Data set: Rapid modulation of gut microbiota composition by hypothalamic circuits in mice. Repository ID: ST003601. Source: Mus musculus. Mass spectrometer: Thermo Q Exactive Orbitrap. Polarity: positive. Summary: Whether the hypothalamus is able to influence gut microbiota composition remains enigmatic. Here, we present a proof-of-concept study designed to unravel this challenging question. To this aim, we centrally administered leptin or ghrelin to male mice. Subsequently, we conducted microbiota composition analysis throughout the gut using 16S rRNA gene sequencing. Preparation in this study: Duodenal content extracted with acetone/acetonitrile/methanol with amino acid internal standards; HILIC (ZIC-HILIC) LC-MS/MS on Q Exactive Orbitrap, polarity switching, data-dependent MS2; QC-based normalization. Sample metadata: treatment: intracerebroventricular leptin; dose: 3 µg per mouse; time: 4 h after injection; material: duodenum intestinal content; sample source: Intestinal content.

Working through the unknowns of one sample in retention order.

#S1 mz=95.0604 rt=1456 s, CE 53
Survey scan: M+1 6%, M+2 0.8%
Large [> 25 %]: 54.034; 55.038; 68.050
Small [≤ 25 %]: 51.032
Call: The ion is C5H7N2+. Much of the strong signal is not assigned to this ion.

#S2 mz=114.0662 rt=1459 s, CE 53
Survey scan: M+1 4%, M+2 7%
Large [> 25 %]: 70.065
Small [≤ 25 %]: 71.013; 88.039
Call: C4H8N3O+; most likely C4H7N3O as [M+H]+. No structure assigned.

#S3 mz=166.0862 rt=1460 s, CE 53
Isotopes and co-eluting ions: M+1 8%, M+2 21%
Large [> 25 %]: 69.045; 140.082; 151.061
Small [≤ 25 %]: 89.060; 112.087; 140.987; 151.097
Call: Best ion formula, uncertain: C9H12NO2+. Much of the strong signal is not assigned to this ion.

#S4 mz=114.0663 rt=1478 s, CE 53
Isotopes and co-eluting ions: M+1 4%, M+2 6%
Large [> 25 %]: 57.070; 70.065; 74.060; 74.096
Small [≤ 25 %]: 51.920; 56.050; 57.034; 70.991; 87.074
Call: The ion is C4H8N3O+. A better scan would help confirm this.

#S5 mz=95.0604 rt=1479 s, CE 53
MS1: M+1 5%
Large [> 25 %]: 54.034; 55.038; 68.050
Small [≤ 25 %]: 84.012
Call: The ion is C5H7N2+. Much of the strong signal is not assigned to this ion.

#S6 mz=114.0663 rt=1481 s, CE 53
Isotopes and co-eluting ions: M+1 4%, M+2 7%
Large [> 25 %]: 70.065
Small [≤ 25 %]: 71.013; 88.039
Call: C4H8N3O+; most likely C4H7N3O as [M+H]+. No structure assigned.

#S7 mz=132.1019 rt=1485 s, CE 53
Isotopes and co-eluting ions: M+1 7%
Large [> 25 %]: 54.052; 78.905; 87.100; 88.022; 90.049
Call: The ion is C6H14NO2+. Much of the strong signal is not assigned to this ion.

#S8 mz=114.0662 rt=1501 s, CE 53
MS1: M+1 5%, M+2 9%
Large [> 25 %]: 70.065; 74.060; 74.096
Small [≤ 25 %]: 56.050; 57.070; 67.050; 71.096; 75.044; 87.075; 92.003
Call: The ion is C4H8N3O+. A better scan would help confirm this.

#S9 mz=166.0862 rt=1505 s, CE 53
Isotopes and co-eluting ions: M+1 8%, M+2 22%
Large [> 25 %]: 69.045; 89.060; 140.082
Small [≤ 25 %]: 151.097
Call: Best ion formula, uncertain: C9H12NO2+.

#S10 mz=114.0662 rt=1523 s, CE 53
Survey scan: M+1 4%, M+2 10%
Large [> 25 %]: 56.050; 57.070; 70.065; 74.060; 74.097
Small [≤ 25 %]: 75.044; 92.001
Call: The ion is C4H8N3O+. A better scan would help confirm this.

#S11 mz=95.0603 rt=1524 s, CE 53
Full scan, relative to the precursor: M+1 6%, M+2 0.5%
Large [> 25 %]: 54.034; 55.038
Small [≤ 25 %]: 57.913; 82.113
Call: Best ion formula, uncertain: C5H7N2+. Much of the strong signal is not assigned to this ion.

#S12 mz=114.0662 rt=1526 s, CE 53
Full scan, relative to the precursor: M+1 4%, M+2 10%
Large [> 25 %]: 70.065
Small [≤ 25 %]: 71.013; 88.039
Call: C4H8N3O+; most likely C4H7N3O as [M+H]+. No structure assigned.

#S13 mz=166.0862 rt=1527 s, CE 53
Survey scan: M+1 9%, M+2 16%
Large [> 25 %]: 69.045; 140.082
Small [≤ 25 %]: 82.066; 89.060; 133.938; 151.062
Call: Best ion formula, uncertain: C9H12NO2+.

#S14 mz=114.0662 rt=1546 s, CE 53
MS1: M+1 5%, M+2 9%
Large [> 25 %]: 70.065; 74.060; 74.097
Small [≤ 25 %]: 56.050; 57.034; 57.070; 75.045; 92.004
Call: The ion is C4H8N3O+. A better scan would help confirm this.

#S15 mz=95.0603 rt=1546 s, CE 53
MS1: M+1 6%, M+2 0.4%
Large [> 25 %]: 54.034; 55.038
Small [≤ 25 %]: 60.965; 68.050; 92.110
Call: The ion is C5H7N2+. Much of the strong signal is not assigned to this ion.

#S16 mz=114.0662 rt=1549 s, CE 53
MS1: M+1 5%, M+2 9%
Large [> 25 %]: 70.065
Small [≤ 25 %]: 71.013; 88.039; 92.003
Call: C4H8N3O+; most likely C4H7N3O as [M+H]+. No structure assigned.

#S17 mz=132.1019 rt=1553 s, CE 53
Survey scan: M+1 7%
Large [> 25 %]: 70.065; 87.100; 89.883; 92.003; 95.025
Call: C6H14NO2+; most likely C6H13NO2 as [M+H]+. No structure assigned. Much of the strong signal is not assigned to this ion.

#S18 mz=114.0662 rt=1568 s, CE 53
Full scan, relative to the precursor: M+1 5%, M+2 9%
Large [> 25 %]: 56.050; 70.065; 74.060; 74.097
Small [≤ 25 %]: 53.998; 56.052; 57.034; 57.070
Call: The ion is C4H8N3O+. A better scan would help confirm this.

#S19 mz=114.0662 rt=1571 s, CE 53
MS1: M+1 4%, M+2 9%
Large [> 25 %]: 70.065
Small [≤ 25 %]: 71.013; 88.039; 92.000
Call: C4H8N3O+; most likely C4H7N3O as [M+H]+. No structure assigned.

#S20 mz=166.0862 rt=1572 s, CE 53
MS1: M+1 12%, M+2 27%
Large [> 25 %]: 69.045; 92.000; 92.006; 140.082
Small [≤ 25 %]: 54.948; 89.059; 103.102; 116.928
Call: Best ion formula, uncertain: C9H12NO2+. Much of the strong signal is not assigned to this ion.

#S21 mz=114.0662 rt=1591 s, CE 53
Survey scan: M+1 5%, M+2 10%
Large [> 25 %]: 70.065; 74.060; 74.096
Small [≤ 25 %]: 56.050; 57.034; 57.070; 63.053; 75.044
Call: The ion is C4H8N3O+. A better scan would help confirm this.

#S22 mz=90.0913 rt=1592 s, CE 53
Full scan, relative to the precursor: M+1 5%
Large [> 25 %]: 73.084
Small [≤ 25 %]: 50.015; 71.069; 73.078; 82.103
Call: The ion is C4H12NO+. Much of the strong signal is not assigned to this ion.

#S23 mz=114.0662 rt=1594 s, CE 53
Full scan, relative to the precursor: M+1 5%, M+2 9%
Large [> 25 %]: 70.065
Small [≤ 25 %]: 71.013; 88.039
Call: C4H8N3O+; most likely C4H7N3O as [M+H]+. No structure assigned.

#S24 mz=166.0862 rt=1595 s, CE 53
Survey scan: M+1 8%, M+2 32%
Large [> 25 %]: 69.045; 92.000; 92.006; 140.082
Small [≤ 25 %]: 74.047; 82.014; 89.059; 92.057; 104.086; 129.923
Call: Best ion formula, uncertain: C9H12NO2+. Much of the strong signal is not assigned to this ion.

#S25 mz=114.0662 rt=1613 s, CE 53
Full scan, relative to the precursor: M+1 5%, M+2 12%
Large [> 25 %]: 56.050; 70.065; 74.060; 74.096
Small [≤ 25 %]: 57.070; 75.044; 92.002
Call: The ion is C4H8N3O+. A better scan would help confirm this.

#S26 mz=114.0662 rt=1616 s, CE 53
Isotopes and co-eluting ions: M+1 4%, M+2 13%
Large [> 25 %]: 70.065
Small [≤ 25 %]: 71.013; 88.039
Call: C4H8N3O+; most likely C4H7N3O as [M+H]+. No structure assigned.

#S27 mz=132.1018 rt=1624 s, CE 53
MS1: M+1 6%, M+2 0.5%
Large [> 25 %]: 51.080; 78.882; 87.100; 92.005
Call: The ion is C6H14NO2+. Much of the strong signal is not assigned to this ion.

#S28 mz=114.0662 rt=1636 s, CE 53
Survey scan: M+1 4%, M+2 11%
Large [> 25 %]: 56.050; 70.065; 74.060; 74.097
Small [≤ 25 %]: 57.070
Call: The ion is C4H8N3O+. A better scan would help confirm this.

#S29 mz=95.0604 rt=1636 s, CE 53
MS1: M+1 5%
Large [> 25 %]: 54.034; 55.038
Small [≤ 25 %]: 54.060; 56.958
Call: Best ion formula, uncertain: C5H7N2+. Much of the strong signal is not assigned to this ion.

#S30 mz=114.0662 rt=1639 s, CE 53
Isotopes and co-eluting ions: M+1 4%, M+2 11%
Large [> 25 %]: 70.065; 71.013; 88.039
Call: C4H8N3O+; most likely C4H7N3O as [M+H]+. No structure assigned.

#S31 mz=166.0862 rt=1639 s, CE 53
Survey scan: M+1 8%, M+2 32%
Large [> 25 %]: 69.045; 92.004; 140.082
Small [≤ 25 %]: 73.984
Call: Best ion formula, uncertain: C9H12NO2+. Much of the strong signal is not assigned to this ion.

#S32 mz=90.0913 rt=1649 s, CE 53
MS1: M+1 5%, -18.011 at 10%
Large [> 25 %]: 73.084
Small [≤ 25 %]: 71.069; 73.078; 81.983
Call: The ion is C4H12NO+. Much of the strong signal is not assigned to this ion.

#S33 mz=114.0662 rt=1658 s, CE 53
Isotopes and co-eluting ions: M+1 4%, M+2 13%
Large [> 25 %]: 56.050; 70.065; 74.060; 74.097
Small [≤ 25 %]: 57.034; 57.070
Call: The ion is C4H8N3O+. A better scan would help confirm this.

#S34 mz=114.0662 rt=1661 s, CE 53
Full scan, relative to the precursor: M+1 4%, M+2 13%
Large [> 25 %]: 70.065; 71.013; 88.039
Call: C4H8N3O+; most likely C4H7N3O as [M+H]+. No structure assigned.
